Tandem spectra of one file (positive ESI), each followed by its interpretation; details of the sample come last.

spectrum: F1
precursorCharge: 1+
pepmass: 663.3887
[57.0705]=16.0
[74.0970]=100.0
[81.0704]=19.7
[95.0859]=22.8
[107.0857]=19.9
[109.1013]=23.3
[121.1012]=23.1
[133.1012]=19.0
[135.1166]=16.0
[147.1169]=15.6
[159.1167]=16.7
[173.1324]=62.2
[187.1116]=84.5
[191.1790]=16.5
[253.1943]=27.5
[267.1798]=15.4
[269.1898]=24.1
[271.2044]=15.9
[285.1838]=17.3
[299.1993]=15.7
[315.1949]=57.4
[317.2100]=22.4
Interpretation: By mass alone: 109.1013 C8H13+, 107.0857 C8H11+, 95.0859 C7H11+, 81.0704 C6H9+, 74.0970 C4H12N+. Eluted at 610 s.

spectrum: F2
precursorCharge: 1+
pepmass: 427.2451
[67.0547]=31.4 (C5H7+)
[69.0705]=63.4 (C5H9+)
[74.0969]=53.6
[81.0704]=85.1 (C6H9+)
[83.0859]=47.8 (C6H11+)
[93.0705]=39.1 (C7H9+)
[95.0859]=100.0 (C7H11+)
[97.1016]=33.1 (C7H13+)
[105.0700]=31.6 (C8H9+)
[107.0858]=62.9 (C8H11+)
[109.1014]=89.2 (C8H13+)
[119.0858]=44.5 (C9H11+)
[121.1013]=66.1
[123.1168]=58.4
[133.1013]=59.7
[135.1168]=63.3
[147.1170]=34.3
[159.1169]=33.2
[173.1327]=33.1
[187.1120]=37.2 (C13H15O+)
[191.1797]=35.6 (C14H23+)
[301.1411]=43.6 (C16H22NaO4+)
Interpretation: C24H36NaO5+; most likely C24H36O5 as [M+Na]+. No structure assigned. Class: Benzene and substituted derivatives. This scan alone may not settle the call. Eluted at 611 s.
Ranked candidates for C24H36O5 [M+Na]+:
CCCCC(CC)COC(=O)c1ccccc1C(=O)OCC(CC)CCC(C)=O (in silico) 0.07
2-O-octanoyl 1-O-octyl benzene-1,2-dicarboxylate, CCCCCCCCOC(=O)c1ccccc1C(=O)OC(=O)CCCCCCC 0.04
other 0.89

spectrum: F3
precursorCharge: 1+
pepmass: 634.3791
[69.0705]=100.0 (C5H9+)
[70.0738]=6.1
[74.0970]=6.0 (C4H12N+)
[87.0809]=4.1 (C5H11O+)
[95.0859]=3.0
[97.0652]=4.0 (C6H9O+)
[107.0859]=2.5
[109.1014]=3.0
[115.0756]=6.7 (C6H11O2+)
[129.0910]=59.3 (C7H13O2+)
[130.0944]=4.6
[133.1010]=2.7
[143.0701]=2.6
[157.0859]=31.7 (C8H13O3+)
[158.0894]=3.3
[173.1323]=5.2
[187.1114]=2.8
[191.1793]=3.1
[253.1945]=2.3
[257.1372]=2.6
[271.1528]=3.7
[299.2006]=2.5
Interpretation: Ion formula probably C31H56NO12+. Eluted at 611 s.

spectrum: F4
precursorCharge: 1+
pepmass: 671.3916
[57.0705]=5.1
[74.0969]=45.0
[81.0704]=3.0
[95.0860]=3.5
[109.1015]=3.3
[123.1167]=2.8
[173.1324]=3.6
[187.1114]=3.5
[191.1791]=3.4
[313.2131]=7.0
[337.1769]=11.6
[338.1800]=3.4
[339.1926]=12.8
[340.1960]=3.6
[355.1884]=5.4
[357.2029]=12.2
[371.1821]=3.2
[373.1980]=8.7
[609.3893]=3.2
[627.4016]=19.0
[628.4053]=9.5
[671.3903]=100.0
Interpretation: By mass alone: 109.1015 C8H13+, 95.0860 C7H11+, 81.0704 C6H9+, 74.0969 C4H12N+. Eluted at 614 s.

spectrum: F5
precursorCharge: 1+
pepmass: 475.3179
[52.9233]=1.5
[57.0706]=2.0 (C4H9+)
[69.0705]=0.8 (C5H9+)
[74.0970]=11.9
[81.0704]=1.5 (C6H9+)
[93.0316]=1.0 (C4H6NaO+)
[93.0702]=0.9 (C7H9+)
[94.0394]=1.8
[95.0859]=1.5 (C7H11+)
[107.0859]=1.1 (C8H11+)
[109.0263]=1.6 (C4H6NaO2+)
[109.1013]=1.3 (C8H13+)
[119.0859]=0.9 (C9H11+)
[121.1011]=0.9
[123.1170]=1.0
[133.1012]=1.1
[135.1167]=1.0
[177.0546]=1.2 (C10H9O3+)
[180.0756]=8.7
[181.0803]=1.0
[191.1791]=1.2 (C14H23+)
[475.3183]=100.0 (precursor)
Interpretation: Ion formula probably C30H44NaO3+. This ion alone may not settle the call. Eluted at 615 s.

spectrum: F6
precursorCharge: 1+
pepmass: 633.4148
[57.0705]=12.7 (C4H9+)
[74.0970]=100.0
[81.0704]=10.9 (C6H9+)
[95.0859]=13.5 (C7H11+)
[99.0807]=10.3 (C6H11O+)
[107.0857]=13.7 (C8H11+)
[109.1014]=17.2 (C8H13+)
[121.1013]=10.4
[133.1011]=14.0
[135.1167]=10.6
[147.1168]=10.2
[159.1170]=12.1
[173.1324]=80.3
[185.1322]=12.3 (C14H17+)
[187.1116]=25.1 (C13H15O+)
[191.1793]=11.3 (C14H23+)
[253.1945]=18.4 (C19H25+)
[269.1897]=17.5 (C19H25O+)
[299.1998]=14.4
[315.1943]=23.0
[317.2107]=10.8 (C20H29O3+)
[633.4105]=21.1 (precursor)
Interpretation: Ion formula probably C40H57O6+. Eluted at 616 s.
Ranked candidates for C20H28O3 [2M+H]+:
CC(C)(O)c1ccc2c(c1)CCC1C(C)(C(=O)O)CCCC21C 0.30
CC(C)c1ccc2c(c1)C(O)CC1C(C)(C(=O)O)CCCC21C 0.06
other 0.64

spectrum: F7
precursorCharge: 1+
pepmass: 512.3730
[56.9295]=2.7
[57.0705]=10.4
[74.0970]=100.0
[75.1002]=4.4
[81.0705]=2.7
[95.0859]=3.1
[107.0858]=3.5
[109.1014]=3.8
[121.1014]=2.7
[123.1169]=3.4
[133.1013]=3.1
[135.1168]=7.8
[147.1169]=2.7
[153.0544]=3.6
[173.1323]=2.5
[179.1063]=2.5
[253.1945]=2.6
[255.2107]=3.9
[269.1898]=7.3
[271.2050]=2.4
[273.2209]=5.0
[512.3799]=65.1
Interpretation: Candidate ion formulas, none certain: C32H50NO4+, score 0.80. Assuming C32H50NO4+: main product ions: 273.2209 C19H29O+, 269.1898 C19H25O+, 74.0970 C4H12N+, 57.0705 C4H9+. Eluted at 617 s.

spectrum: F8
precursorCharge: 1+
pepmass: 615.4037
[57.0706]=11.5 (C4H9+)
[74.0970]=99.3
[81.0704]=11.7 (C6H9+)
[95.0859]=13.9 (C7H11+)
[107.0858]=22.6 (C8H11+)
[109.1014]=16.4 (C8H13+)
[131.0855]=11.9
[133.1011]=16.6
[147.0804]=67.5 (C10H11O+)
[147.1166]=11.6
[159.1168]=11.9
[173.1324]=41.5
[187.1116]=100.0 (C13H15O+)
[188.1151]=13.3
[211.1481]=12.3 (C16H19+)
[253.1604]=11.3
[253.1965]=14.0
[269.1896]=49.7 (C19H25O+)
[270.1930]=12.6
[315.1950]=58.8 (C20H27O3+)
[316.1983]=14.9
[615.4005]=24.8 (precursor)
Interpretation: Ion formula probably C40H55O5+. This ion alone may not settle the call. Eluted at 617 s.

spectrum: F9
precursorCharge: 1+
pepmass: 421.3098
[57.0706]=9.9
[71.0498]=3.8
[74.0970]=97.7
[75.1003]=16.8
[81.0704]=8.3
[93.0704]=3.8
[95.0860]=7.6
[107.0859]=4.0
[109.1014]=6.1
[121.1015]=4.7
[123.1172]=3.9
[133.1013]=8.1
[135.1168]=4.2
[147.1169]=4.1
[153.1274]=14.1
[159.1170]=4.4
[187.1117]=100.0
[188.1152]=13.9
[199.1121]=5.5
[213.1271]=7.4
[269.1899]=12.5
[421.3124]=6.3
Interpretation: Ion formula C29H41O2+; adduct and structure open. Some main peaks are unassigned, so the spectrum may be mixed. Eluted at 617 s.

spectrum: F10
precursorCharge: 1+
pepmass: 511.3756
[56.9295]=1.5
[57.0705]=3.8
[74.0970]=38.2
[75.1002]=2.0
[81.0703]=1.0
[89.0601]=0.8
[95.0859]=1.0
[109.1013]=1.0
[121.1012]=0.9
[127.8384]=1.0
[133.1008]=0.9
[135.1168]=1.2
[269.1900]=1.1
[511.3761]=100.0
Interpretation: Ion formula C31H52NaO4+; adduct and structure open. This ion alone may not settle the call. Eluted at 618 s.

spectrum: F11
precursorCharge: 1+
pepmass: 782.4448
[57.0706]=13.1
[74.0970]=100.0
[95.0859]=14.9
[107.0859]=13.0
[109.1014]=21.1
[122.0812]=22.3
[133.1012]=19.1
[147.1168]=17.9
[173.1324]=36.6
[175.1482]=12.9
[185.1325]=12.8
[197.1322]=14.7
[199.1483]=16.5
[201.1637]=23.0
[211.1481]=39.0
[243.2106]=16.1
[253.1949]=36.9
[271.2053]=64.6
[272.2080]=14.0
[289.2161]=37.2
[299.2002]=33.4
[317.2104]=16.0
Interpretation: By mass alone: 122.0812 C4H12NO3+, 109.1014 C8H13+, 107.0859 C8H11+, 95.0859 C7H11+, 74.0970 C4H12N+. Eluted at 619 s.

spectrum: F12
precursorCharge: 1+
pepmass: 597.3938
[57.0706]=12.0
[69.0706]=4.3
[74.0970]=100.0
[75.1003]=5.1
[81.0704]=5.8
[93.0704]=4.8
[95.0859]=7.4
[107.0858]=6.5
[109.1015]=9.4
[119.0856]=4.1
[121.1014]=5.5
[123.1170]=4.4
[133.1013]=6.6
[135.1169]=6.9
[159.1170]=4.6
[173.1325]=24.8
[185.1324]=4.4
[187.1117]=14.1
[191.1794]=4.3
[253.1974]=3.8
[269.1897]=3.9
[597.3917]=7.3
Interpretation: Ion formula probably C40H53O4+. This scan alone may not settle the call. Some main peaks are unassigned, so the spectrum may be mixed. Eluted at 620 s.

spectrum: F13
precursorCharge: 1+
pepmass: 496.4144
[57.0706]=12.6 (C4H9+)
[69.0705]=3.7
[74.0970]=100.0 (C4H12N+)
[75.1003]=4.6
[81.0704]=5.6 (C6H9+)
[83.0860]=2.4
[89.0602]=7.8
[93.0703]=4.1 (C7H9+)
[95.0860]=6.4 (C7H11+)
[105.0702]=2.4
[107.0859]=5.0 (C8H11+)
[109.1015]=6.3 (C8H13+)
[119.0855]=3.4
[121.1014]=3.9
[123.1169]=4.0
[133.0867]=3.5
[133.1019]=4.3
[135.1168]=5.4
[147.1167]=3.0
[159.1168]=2.8
[173.1321]=3.1
[191.1791]=3.0
Interpretation: Ion formula probably C33H54NO2+. This ion alone may not settle the call. Eluted at 621 s.

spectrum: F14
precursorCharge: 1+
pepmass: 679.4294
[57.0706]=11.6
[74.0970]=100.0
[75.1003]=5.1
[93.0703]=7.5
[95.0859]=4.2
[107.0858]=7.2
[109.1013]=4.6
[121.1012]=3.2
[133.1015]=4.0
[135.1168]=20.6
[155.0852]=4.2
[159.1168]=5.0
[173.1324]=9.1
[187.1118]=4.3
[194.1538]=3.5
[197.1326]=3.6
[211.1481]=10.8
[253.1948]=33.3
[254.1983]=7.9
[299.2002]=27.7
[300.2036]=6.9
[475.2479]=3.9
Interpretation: By mass alone: 107.0858 C8H11+, 93.0703 C7H9+, 74.0970 C4H12N+. Eluted at 621 s.

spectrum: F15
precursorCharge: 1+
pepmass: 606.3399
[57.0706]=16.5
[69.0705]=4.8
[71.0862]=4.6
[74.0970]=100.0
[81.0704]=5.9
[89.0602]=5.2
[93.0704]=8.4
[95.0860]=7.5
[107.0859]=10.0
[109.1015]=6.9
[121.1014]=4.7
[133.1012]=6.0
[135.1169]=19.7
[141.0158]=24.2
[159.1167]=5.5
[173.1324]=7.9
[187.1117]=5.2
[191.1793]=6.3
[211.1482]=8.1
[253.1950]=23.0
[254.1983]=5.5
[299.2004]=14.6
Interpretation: By mass alone: 109.1015 C8H13+, 107.0859 C8H11+, 95.0860 C7H11+, 93.0704 C7H9+, 89.0602 C4H9O2+, 81.0704 C6H9+, 74.0970 C4H12N+. Eluted at 621 s.

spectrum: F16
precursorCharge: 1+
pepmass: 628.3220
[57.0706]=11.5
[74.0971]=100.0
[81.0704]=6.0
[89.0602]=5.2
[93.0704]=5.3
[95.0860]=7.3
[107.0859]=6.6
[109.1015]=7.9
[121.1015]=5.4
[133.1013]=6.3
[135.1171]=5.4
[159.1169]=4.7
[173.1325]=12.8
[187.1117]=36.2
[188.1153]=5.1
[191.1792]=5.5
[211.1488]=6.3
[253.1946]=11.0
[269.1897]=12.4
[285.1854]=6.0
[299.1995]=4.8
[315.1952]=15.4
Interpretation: By mass alone: 109.1015 C8H13+, 107.0859 C8H11+, 95.0860 C7H11+, 93.0704 C7H9+, 89.0602 C4H9O2+, 81.0704 C6H9+. Eluted at 622 s.

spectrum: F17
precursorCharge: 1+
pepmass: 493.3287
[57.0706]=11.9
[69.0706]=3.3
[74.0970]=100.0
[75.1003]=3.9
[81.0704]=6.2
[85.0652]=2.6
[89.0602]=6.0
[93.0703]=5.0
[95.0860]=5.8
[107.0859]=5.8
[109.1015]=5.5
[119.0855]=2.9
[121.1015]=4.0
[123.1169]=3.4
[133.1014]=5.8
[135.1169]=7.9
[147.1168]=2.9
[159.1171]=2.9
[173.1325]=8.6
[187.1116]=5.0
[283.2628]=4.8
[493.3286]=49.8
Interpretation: C30H46NaO4+; most likely C30H46O4 as [M+Na]+. No structure assigned. Some main peaks are unassigned, so the spectrum may be mixed. Eluted at 623 s.

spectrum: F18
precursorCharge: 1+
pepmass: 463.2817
[57.0709]=0.8
[74.0971]=3.6
[95.0861]=0.9
[107.0857]=0.8
[109.1017]=1.2
[131.0469]=2.5 (C7H8NaO+)
[133.1008]=0.8
[135.1172]=0.7
[187.1119]=2.2 (C13H15O+)
[355.2241]=33.0 (C21H32NaO3+)
[356.2276]=8.6
[357.2301]=1.2
[463.2807]=100.0 (precursor)
Interpretation: C28H40NaO4+; most likely C28H40O4 as [M+Na]+. No structure assigned. Eluted at 623 s.
Ranked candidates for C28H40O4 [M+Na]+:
Jiangxienone, CC(C)C(C)C=CC(C)C1CCC2C(=CC(=O)OC3(C)CCC=CC3=O)C(=O)CCC21C 0.48
other 0.52

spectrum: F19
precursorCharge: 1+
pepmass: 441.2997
[57.0706]=32.4 (C4H9+)
[69.0705]=100.0 (C5H9+)
[74.0970]=71.6
[81.0704]=31.3 (C6H9+)
[83.0861]=35.5 (C6H11+)
[93.0704]=28.8 (C7H9+)
[95.0860]=34.1 (C7H11+)
[97.1017]=15.5 (C7H13+)
[107.0859]=32.4 (C8H11+)
[109.0652]=32.2 (C7H9O+)
[109.1015]=24.5 (C8H13+)
[121.1014]=27.3
[123.1170]=18.8
[125.1326]=14.8 (C9H17+)
[133.1013]=14.2
[135.1168]=22.7
[147.1169]=18.0
[149.1326]=58.9 (C11H17+)
[191.1068]=16.5 (C12H15O2+)
[191.1797]=14.5 (C14H23+)
[307.1672]=13.7
[315.2319]=46.1 (C21H31O2+)
Interpretation: C28H41O4+; most likely C28H40O4 as [M+H]+. No structure assigned. Eluted at 623 s.
Ranked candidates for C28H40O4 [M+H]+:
Jiangxienone, CC(C)C(C)C=CC(C)C1CCC2C(=CC(=O)OC3(C)CCC=CC3=O)C(=O)CCC21C 0.16
other 0.84

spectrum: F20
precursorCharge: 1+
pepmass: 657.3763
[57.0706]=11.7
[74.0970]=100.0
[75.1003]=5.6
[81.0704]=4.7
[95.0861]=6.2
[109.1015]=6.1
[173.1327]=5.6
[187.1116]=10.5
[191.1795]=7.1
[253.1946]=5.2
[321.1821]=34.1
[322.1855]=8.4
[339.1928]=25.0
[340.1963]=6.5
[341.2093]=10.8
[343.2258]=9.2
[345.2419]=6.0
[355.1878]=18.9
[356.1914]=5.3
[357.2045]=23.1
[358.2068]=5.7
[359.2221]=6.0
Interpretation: By mass alone: 109.1015 C8H13+, 95.0861 C7H11+. Eluted at 624 s.

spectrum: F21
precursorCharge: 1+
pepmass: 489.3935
[57.0705]=14.0 (C4H9+)
[69.0705]=9.2 (C5H9+)
[74.0970]=100.0
[81.0704]=19.6 (C6H9+)
[93.0703]=13.8 (C7H9+)
[95.0859]=26.6 (C7H11+)
[107.0858]=24.3 (C8H11+)
[109.1015]=27.2 (C8H13+)
[119.0858]=13.1 (C9H11+)
[121.1013]=23.6
[123.1170]=12.5
[133.1012]=13.3
[135.1169]=27.9
[147.1167]=9.3
[149.1325]=15.1 (C11H17+)
[161.1325]=10.9 (C12H17+)
[163.1481]=10.5 (C12H19+)
[191.1043]=13.1
[191.1793]=13.8 (C14H23+)
[339.1927]=34.3
[355.1876]=12.2
[439.3575]=10.4 (C30H47O2+)
Interpretation: Ion formula C31H53O4+; adduct and structure open. Class: Prenol lipids. Eluted at 624 s.

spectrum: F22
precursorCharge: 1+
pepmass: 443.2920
[57.0706]=1.5 (C4H9+)
[69.0705]=1.4 (C5H9+)
[74.0970]=8.4
[81.0704]=2.1 (C6H9+)
[83.0861]=0.8 (C6H11+)
[93.0702]=1.1 (C7H9+)
[95.0859]=2.4 (C7H11+)
[107.0858]=1.5 (C8H11+)
[109.1014]=2.5 (C8H13+)
[119.0858]=1.2 (C9H11+)
[121.1013]=1.3
[123.1168]=1.3
[133.1013]=2.7
[135.1168]=1.7
[147.1170]=1.2
[159.1169]=0.9
[161.1323]=1.3 (C12H17+)
[173.1320]=0.8
[185.1321]=1.2 (C14H17+)
[191.1795]=1.7 (C14H23+)
[217.9084]=0.9
[443.2902]=100.0 (precursor)
Interpretation: Ion formula probably C29H40NaO2+. This ion alone may not settle the call. Eluted at 624 s.

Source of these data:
Source given for the study: environmental samples
MS platform: Q Exactive HF
Preparation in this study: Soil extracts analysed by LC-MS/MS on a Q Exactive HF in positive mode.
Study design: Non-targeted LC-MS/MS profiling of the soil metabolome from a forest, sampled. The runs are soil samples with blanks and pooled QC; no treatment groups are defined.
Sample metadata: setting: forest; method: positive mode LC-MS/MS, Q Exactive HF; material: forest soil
Title: Tuebingen Forest Soil Meta-Metabolome
Tags: Soil, Meta-Metabolome
Repository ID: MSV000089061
